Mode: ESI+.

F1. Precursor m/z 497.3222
m/z=497.3175; intensity=5; ion=precursor
m/z=484.3053; intensity=7
m/z=482.4071; intensity=5
m/z=481.3287; intensity=22
m/z=450.3068; intensity=5
m/z=441.8040; intensity=7
m/z=416.8734; intensity=6
m/z=373.2158; intensity=7
m/z=336.2442; intensity=5
m/z=307.2948; intensity=7
m/z=276.0835; intensity=6
m/z=257.1523; intensity=5
m/z=243.2351; intensity=5
m/z=242.1303; intensity=5
m/z=240.0305; intensity=6
m/z=229.0408; intensity=17
m/z=225.0518; intensity=6; ion=C7H14O6P+
m/z=224.1216; intensity=8
m/z=209.8746; intensity=7
m/z=195.0973; intensity=5
m/z=193.0678; intensity=5
m/z=173.1307; intensity=9
m/z=173.0207; intensity=11; ion=C3H10O6P+
m/z=157.0142; intensity=5
m/z=156.0464; intensity=12
m/z=156.0150; intensity=11
m/z=155.0098; intensity=100; ion=C3H8O5P+
m/z=149.0981; intensity=7
m/z=145.0405; intensity=5
m/z=133.0852; intensity=8; ion=C6H13O3+
m/z=109.1013; intensity=7; ion=C8H13+
m/z=100.9850; intensity=6
m/z=98.9834; intensity=32; ion=H4O4P+
Annotation: C24H50O8P+; most likely C24H49O8P as [M+H]+. No structure assigned. Class: Glycerophospholipids. A better scan would help confirm this. RT = 7.9 min

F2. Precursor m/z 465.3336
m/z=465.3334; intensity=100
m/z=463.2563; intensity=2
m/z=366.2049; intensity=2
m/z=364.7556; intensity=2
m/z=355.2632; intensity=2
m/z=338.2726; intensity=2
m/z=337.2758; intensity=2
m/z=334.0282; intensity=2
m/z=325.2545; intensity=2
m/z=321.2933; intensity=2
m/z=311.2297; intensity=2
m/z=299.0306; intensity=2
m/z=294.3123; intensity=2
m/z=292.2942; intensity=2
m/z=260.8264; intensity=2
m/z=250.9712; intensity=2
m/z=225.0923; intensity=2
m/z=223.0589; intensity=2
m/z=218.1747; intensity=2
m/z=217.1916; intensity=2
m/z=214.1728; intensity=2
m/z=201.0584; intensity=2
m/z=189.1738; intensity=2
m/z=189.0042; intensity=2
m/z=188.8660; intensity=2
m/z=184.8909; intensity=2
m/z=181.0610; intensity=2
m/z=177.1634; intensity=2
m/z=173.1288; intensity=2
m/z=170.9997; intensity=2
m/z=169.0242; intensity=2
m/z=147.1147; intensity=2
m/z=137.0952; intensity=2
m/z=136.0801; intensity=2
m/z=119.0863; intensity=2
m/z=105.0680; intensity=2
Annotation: Ion formula probably C29H46NaO3+. A better scan would help confirm this. RT = 7.7 min

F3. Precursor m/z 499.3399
m/z=499.3453; intensity=14
m/z=485.3094; intensity=7
m/z=484.3023; intensity=24
m/z=479.3412; intensity=6
m/z=467.3544; intensity=6
m/z=446.8155; intensity=6
m/z=423.1049; intensity=9
m/z=412.7971; intensity=7
m/z=373.2224; intensity=12
m/z=372.2129; intensity=13
m/z=357.2604; intensity=6
m/z=354.0048; intensity=5
m/z=328.2301; intensity=8
m/z=308.1208; intensity=7
m/z=286.9906; intensity=6
m/z=284.1590; intensity=6
m/z=262.9091; intensity=10
m/z=257.1462; intensity=6
m/z=253.0749; intensity=7
m/z=252.0368; intensity=7
m/z=246.0609; intensity=6
m/z=241.0597; intensity=6
m/z=229.0432; intensity=12
m/z=226.0582; intensity=6
m/z=217.0366; intensity=7
m/z=210.0105; intensity=6
m/z=203.0220; intensity=6
m/z=156.0140; intensity=6
m/z=155.0107; intensity=100; ion=C3H8O5P+
m/z=116.9923; intensity=5
m/z=99.0219; intensity=7
m/z=98.9861; intensity=23
m/z=97.1013; intensity=8; ion=C7H13+
m/z=95.0865; intensity=10
m/z=89.0581; intensity=8
Annotation: Likely the lipid LPG O-18:0 (C24H51O8P, [M+H]+). A better scan would help confirm this. RT = 7.9 min

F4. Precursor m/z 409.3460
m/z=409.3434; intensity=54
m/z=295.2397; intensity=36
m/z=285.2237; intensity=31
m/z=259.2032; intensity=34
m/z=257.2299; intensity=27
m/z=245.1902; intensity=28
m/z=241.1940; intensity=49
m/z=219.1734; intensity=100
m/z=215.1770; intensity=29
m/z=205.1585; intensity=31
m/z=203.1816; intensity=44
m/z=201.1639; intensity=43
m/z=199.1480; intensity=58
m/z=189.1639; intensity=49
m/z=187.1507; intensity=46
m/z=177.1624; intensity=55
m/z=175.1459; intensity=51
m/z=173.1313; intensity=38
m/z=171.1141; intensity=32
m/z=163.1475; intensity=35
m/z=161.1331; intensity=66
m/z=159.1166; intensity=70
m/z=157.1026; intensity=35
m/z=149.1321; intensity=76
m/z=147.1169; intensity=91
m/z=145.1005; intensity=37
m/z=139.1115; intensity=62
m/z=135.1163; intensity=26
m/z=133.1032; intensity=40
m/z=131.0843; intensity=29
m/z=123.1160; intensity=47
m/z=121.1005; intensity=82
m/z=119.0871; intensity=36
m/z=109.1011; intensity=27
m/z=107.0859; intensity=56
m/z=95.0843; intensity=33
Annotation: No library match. Formula: undetermined. By mass alone: 159.1166 C12H15+, 149.1321 C11H17+, 147.1169 C11H15+, 139.1115 C9H15O+, 135.1163 C10H15+, 109.1011 C8H13+, 107.0859 C8H11+. RT = 8.2 min

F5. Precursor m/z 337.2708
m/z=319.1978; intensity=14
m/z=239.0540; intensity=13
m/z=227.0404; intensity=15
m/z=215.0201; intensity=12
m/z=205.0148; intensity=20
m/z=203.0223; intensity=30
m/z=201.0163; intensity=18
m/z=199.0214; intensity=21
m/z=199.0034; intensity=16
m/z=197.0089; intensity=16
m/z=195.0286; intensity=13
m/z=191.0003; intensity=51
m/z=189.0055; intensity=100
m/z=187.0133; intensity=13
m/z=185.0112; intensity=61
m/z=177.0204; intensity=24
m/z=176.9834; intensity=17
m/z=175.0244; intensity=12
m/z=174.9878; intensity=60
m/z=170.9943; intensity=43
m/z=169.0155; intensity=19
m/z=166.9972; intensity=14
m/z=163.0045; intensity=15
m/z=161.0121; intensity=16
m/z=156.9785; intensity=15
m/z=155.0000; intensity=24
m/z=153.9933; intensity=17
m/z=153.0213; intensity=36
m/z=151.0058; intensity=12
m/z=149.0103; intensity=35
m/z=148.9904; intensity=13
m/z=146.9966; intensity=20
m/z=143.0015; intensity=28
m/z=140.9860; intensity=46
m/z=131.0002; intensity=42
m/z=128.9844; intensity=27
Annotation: The ion is C19H38NaO3+. Another ion of the same compound would help confirm this. Much of the strong signal is not assigned to this ion. RT = 8.0 min

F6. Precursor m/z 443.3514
m/z=425.3417; intensity=25; ion=C29H45O2+
m/z=397.3427; intensity=36
m/z=215.1774; intensity=10
m/z=207.1744; intensity=9; ion=C14H23O+
m/z=203.1754; intensity=16
m/z=202.1654; intensity=9
m/z=201.1649; intensity=14
m/z=191.1854; intensity=11
m/z=191.1431; intensity=14; ion=C13H19O+
m/z=191.1050; intensity=11
m/z=190.1660; intensity=10
m/z=189.1632; intensity=100; ion=C14H21+
m/z=188.1517; intensity=13
m/z=187.1513; intensity=17
m/z=182.0849; intensity=9
m/z=177.1651; intensity=14
m/z=175.1477; intensity=34; ion=C13H19+
m/z=173.1335; intensity=36
m/z=163.1488; intensity=16; ion=C12H19+
m/z=161.1329; intensity=17; ion=C12H17+
m/z=159.1172; intensity=11; ion=C12H15+
m/z=152.0802; intensity=11
m/z=151.0762; intensity=51; ion=C9H11O2+
m/z=147.1177; intensity=10; ion=C11H15+
m/z=145.0994; intensity=17
m/z=136.0756; intensity=14
m/z=135.1167; intensity=20; ion=C10H15+
m/z=133.0995; intensity=35
m/z=123.1171; intensity=19; ion=C9H15+
m/z=121.1017; intensity=32; ion=C9H13+
m/z=119.0860; intensity=20; ion=C9H11+
m/z=109.1036; intensity=21
m/z=107.0818; intensity=9
m/z=105.0679; intensity=16
m/z=95.0856; intensity=18; ion=C7H11+
m/z=93.0710; intensity=10
Annotation: C29H47O3+; most likely C29H46O3 as [M+H]+. No structure assigned. RT = 7.7 min

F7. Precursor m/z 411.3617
m/z=411.3637; intensity=31; ion=precursor
m/z=393.3515; intensity=34; ion=C29H45+
m/z=283.2429; intensity=16
m/z=271.2386; intensity=18
m/z=257.2268; intensity=24; ion=C19H29+
m/z=255.2108; intensity=16; ion=C19H27+
m/z=243.2115; intensity=30; ion=C18H27+
m/z=229.1972; intensity=29
m/z=217.1962; intensity=24
m/z=215.1812; intensity=42
m/z=205.1957; intensity=13; ion=C15H25+
m/z=203.1795; intensity=97; ion=C15H23+
m/z=202.1685; intensity=14
m/z=201.1649; intensity=45
m/z=191.1796; intensity=76; ion=C14H23+
m/z=189.1638; intensity=61; ion=C14H21+
m/z=187.1480; intensity=35; ion=C14H19+
m/z=177.1640; intensity=58; ion=C13H21+
m/z=175.1474; intensity=100; ion=C13H19+
m/z=173.1324; intensity=20; ion=C13H17+
m/z=163.1474; intensity=26; ion=C12H19+
m/z=161.1326; intensity=76; ion=C12H17+
m/z=159.1179; intensity=31
m/z=149.1325; intensity=52; ion=C11H17+
m/z=147.1175; intensity=52; ion=C11H15+
m/z=145.1001; intensity=21; ion=C11H13+
m/z=135.1174; intensity=59; ion=C10H15+
m/z=133.1010; intensity=60; ion=C10H13+
m/z=123.1161; intensity=31; ion=C9H15+
m/z=121.1014; intensity=63; ion=C9H13+
m/z=119.0866; intensity=51
m/z=109.1015; intensity=50; ion=C8H13+
m/z=107.0853; intensity=34; ion=C8H11+
m/z=105.0701; intensity=20; ion=C8H9+
m/z=95.0860; intensity=24; ion=C7H11+
m/z=93.0708; intensity=14
Annotation: C29H47O+; most likely C29H46O as [M+H]+. No structure assigned. Class: Prenol lipids. RT = 8.1 min.
Possible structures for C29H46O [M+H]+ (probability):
CC1(C)CCC2CCC3(C)C(=CCC4C5(C)CCC(=O)C(C)(C)C5CCC43C)C2C1 0.29
CC1CCC2(C)CCC3(C)C(=CCC4C5(C)CCC(=O)C(C)C5CCC43C)C2C1C 0.03
something else 0.68

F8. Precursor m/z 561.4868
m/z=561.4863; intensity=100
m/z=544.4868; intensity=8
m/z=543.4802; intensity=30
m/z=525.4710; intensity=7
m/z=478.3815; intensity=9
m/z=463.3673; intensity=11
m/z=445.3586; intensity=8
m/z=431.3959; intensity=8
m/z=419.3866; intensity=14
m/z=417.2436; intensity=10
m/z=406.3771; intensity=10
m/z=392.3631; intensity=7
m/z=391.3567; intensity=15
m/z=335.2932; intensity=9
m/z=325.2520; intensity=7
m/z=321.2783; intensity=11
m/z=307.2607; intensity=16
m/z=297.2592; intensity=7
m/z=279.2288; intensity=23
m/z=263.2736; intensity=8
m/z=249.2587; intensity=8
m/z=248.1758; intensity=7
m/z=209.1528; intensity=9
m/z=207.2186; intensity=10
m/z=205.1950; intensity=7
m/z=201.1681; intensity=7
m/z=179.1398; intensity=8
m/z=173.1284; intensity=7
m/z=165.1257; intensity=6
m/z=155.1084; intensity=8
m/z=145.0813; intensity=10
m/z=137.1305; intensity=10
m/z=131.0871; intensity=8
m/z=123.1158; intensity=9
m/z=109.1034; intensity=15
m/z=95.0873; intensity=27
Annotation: Ion formula probably C36H65O4+. RT = 8.0 min

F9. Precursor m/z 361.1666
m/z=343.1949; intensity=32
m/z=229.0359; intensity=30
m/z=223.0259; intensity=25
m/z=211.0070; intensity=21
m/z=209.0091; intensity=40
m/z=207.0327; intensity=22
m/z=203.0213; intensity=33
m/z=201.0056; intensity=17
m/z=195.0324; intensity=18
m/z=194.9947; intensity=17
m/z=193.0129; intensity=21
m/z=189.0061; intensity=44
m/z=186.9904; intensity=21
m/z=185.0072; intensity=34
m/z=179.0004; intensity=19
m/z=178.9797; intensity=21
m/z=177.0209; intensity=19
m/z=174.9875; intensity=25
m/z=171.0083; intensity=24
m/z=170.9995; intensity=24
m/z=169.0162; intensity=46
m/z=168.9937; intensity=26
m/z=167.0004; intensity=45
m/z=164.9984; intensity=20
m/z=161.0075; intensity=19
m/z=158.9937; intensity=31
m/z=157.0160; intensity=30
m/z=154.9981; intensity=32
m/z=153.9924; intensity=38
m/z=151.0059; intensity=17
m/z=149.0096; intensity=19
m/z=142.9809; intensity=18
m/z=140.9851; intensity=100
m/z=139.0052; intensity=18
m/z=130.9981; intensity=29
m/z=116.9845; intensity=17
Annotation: Likely metal adduct ion. RT = 7.9 min

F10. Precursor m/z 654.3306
m/z=639.3132; intensity=3
m/z=638.3078; intensity=17
m/z=637.3051; intensity=58; ion=C33H51O8P2+
m/z=583.2487; intensity=5
m/z=582.2460; intensity=28
m/z=581.2429; intensity=100; ion=C29H43O8P2+
m/z=526.1797; intensity=7
m/z=525.1801; intensity=28; ion=C25H35O8P2+
m/z=469.1165; intensity=4; ion=C21H27O8P2+
m/z=393.0859; intensity=18; ion=C15H23O8P2+
m/z=337.0258; intensity=13; ion=C18H10O5P+
m/z=147.1179; intensity=2
Annotation: Ion formula probably C33H54NO8P2+. This spectrum alone may not be enough to confirm it. RT = 8.1 min.
Possible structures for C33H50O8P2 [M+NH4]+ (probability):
CC(C)(C)c1ccc(OP2(=O)OCC3(CO2)COP(=O)(Oc2ccc(C(C)(C)C)cc2C(C)(C)C)OC3)c(C(C)(C)C)c1 0.30
something else 0.70

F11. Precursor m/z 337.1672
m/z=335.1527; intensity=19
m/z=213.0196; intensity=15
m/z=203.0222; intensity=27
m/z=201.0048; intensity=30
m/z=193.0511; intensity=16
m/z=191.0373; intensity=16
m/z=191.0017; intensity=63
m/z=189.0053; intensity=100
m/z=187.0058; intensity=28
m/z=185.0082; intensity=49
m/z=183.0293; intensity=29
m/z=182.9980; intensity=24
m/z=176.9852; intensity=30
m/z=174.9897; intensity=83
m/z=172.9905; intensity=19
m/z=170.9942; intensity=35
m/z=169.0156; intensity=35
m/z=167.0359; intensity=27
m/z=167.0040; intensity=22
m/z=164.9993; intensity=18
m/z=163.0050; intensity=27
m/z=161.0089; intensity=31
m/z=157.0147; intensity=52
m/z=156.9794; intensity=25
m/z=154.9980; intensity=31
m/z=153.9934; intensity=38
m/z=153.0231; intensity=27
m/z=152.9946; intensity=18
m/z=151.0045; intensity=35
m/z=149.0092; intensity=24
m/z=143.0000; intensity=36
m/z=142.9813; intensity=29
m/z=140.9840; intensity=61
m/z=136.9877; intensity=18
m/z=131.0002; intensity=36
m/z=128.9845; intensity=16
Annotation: Likely metal adduct ion. A better scan would help confirm this. RT = 7.9 min

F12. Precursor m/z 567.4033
m/z=424.3653; intensity=33
m/z=423.3604; intensity=100
m/z=365.3226; intensity=11
m/z=271.2440; intensity=10
m/z=269.2242; intensity=29
m/z=258.2292; intensity=10
m/z=257.2244; intensity=16
m/z=255.2105; intensity=22; ion=C19H27+
m/z=243.2082; intensity=11
m/z=229.1953; intensity=26; ion=C17H25+
m/z=227.1786; intensity=28; ion=C17H23+
m/z=217.1960; intensity=46
m/z=215.1800; intensity=16; ion=C16H23+
m/z=205.1586; intensity=17; ion=C14H21O+
m/z=203.1803; intensity=76; ion=C15H23+
m/z=202.1677; intensity=18
m/z=201.1639; intensity=81; ion=C15H21+
m/z=191.1790; intensity=16; ion=C14H23+
m/z=189.1631; intensity=24; ion=C14H21+
m/z=187.1461; intensity=17
m/z=177.1629; intensity=39; ion=C13H21+
m/z=175.1486; intensity=23; ion=C13H19+
m/z=173.1327; intensity=18; ion=C13H17+
m/z=161.1334; intensity=30
m/z=159.1134; intensity=11
m/z=149.1320; intensity=21; ion=C11H17+
m/z=147.1177; intensity=30; ion=C11H15+
m/z=145.1005; intensity=13; ion=C11H13+
m/z=145.0478; intensity=18
m/z=135.1159; intensity=21; ion=C10H15+
m/z=133.1015; intensity=17; ion=C10H13+
m/z=121.1010; intensity=17; ion=C9H13+
m/z=109.1017; intensity=17; ion=C8H13+
m/z=107.0860; intensity=18; ion=C8H11+
m/z=101.0238; intensity=17; ion=C4H5O3+
m/z=95.0855; intensity=18; ion=C7H11+
Annotation: Ion formula probably C36H55O5+. RT = 7.8 min.
Possible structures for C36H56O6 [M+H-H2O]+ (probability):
CC1=C(O)C(=O)CC(OC2CC(C)(C)CC3C4=CCC5C6(C)CCC(O)C(C)(CO)C6CCC5(C)C4(C)CCC23C)O1 0.14
something else 0.86

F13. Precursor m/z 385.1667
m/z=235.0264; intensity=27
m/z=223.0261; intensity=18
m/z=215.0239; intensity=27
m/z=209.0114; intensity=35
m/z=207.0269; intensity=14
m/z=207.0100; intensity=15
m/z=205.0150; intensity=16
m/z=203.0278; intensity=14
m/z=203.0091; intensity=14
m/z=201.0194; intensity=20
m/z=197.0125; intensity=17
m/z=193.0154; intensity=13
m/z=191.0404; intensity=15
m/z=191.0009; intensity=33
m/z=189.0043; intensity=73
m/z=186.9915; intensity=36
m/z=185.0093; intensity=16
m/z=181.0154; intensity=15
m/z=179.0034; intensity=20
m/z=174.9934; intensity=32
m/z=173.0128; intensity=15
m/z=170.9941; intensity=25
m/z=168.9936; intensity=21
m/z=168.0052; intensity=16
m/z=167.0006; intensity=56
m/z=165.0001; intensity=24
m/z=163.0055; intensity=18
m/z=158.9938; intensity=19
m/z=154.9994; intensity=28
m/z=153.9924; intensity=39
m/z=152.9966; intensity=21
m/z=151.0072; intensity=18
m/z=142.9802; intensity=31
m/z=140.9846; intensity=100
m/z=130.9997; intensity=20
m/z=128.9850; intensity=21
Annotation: Likely metal adduct ion. RT = 7.8 min

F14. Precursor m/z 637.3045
m/z=637.3066; intensity=18; ion=precursor
m/z=583.2494; intensity=4
m/z=582.2463; intensity=31
m/z=581.2416; intensity=100; ion=C29H43O8P2+
m/z=526.1842; intensity=12
m/z=525.1810; intensity=40; ion=C25H35O8P2+
m/z=470.1187; intensity=3
m/z=469.1182; intensity=10; ion=C21H27O8P2+
m/z=394.0915; intensity=6
m/z=393.0867; intensity=43; ion=C15H23O8P2+
m/z=338.0278; intensity=5
m/z=337.0228; intensity=51; ion=C11H15O8P2+
m/z=295.1087; intensity=3
m/z=239.0463; intensity=4; ion=C11H12O4P+
m/z=227.0446; intensity=3
m/z=147.1169; intensity=9; ion=C11H15+
m/z=141.0696; intensity=3
Annotation: Ion formula probably C33H51O8P2+. RT = 8.1 min.
Possible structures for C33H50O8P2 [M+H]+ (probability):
CC(C)(C)c1ccc(OP2(=O)OCC3(CO2)COP(=O)(Oc2ccc(C(C)(C)C)cc2C(C)(C)C)OC3)c(C(C)(C)C)c1 0.47
something else 0.53

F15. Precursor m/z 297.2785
m/z=268.2604; intensity=7
m/z=265.2515; intensity=34; ion=C18H33O+
m/z=247.2403; intensity=48
m/z=243.9624; intensity=8
m/z=191.1806; intensity=50
m/z=177.1658; intensity=13
m/z=174.9942; intensity=8
m/z=163.1812; intensity=8
m/z=163.1468; intensity=17
m/z=156.0864; intensity=7
m/z=153.1271; intensity=10; ion=C10H17O+
m/z=149.1302; intensity=56
m/z=147.1201; intensity=13
m/z=139.1142; intensity=12
m/z=136.1231; intensity=22
m/z=135.1165; intensity=94; ion=C10H15+
m/z=126.1368; intensity=7
m/z=125.0949; intensity=21
m/z=123.1179; intensity=11
m/z=121.1258; intensity=8
m/z=121.1010; intensity=100; ion=C9H13+
m/z=119.0833; intensity=9
m/z=111.1160; intensity=31; ion=C8H15+
m/z=111.0788; intensity=39
m/z=109.1033; intensity=35
m/z=108.0904; intensity=14
m/z=107.0853; intensity=64; ion=C8H11+
m/z=105.0720; intensity=13
m/z=97.1000; intensity=42
m/z=97.0639; intensity=24; ion=C6H9O+
m/z=95.0860; intensity=82; ion=C7H11+
m/z=94.0765; intensity=7
m/z=93.0704; intensity=73; ion=C7H9+
m/z=91.0545; intensity=26; ion=C7H7+
m/z=83.0854; intensity=9; ion=C6H11+
m/z=81.0687; intensity=12
Annotation: A weak lead: FA 18:1 methyl ester, C19H36O2, [M+H]+. A better scan would help confirm this. RT = 8.0 min

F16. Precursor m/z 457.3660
m/z=440.3622; intensity=4
m/z=439.3538; intensity=8
m/z=275.1956; intensity=2
m/z=271.2436; intensity=3
m/z=250.1866; intensity=4
m/z=249.1852; intensity=22; ion=C16H25O2+
m/z=231.2104; intensity=6; ion=C17H27+
m/z=231.1750; intensity=2
m/z=221.1900; intensity=3
m/z=219.2202; intensity=3
m/z=219.1783; intensity=2
m/z=205.1941; intensity=3
m/z=204.1812; intensity=13
m/z=203.1792; intensity=100; ion=C15H23+
m/z=201.1641; intensity=4; ion=C15H21+
m/z=192.1822; intensity=7
m/z=191.1799; intensity=59; ion=C14H23+
m/z=189.1647; intensity=18
m/z=187.1450; intensity=4
m/z=179.1062; intensity=3
m/z=177.1628; intensity=6; ion=C13H21+
m/z=176.1513; intensity=4
m/z=175.1494; intensity=7
m/z=167.1045; intensity=7
m/z=163.1484; intensity=13; ion=C12H19+
m/z=161.1335; intensity=9
m/z=159.1163; intensity=5; ion=C12H15+
m/z=149.1326; intensity=4
m/z=147.1174; intensity=8; ion=C11H15+
m/z=135.1155; intensity=6
m/z=133.1008; intensity=9; ion=C10H13+
m/z=121.0997; intensity=10
m/z=119.0876; intensity=6
m/z=109.1039; intensity=3
m/z=107.0845; intensity=10; ion=C8H11+
m/z=95.0848; intensity=4; ion=C7H11+
Annotation: [M+H]+ of C30H48O3; a weak lead is Oleanolic acid, CC1(C)CCC2(C(=O)O)CCC3(C)C(=CCC4C5(C)CCC(O)C(C)(C)C5CCC43C)C2C1 or something close to it. Class: Prenol lipids. RT = 7.6 min.
Possible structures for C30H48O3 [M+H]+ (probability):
Oleanolic acid, CC1(C)CCC2(C(=O)O)CCC3(C)C(=CCC4C5(C)CCC(O)C(C)(C)C5CCC43C)C2C1 0.21
Ursolic acid, CC1CCC2(C(=O)O)CCC3(C)C(=CCC4C5(C)CCC(O)C(C)(C)C5CCC43C)C2C1C 0.12
Katonic acid, CC1(C(=O)O)CCC2(C)CCC3(C)C(=CCC4C5(C)CCC(O)C(C)(C)C5CCC43C)C2C1 0.07
Ursolic acid (Malol), CC1CC(C(=O)O)C2CCC3(C)C(=CCC4C5(C)CCC(O)C(C)(C)C5CCC43C)C2C1C 0.05
Oleanolic Acid (Caryophyllin), CC1(C)CC(C(=O)O)C2CCC3(C)C(=CCC4C5(C)CCC(O)C(C)(C)C5CCC43C)C2C1 0.05
something else 0.50

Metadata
Organism or sample type: Mus musculus
Mass spectrometer: impact
Method: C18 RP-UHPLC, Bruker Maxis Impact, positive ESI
Extract: methanol-water (1:1)
Material: caecum tissue
Health: healthy
Project: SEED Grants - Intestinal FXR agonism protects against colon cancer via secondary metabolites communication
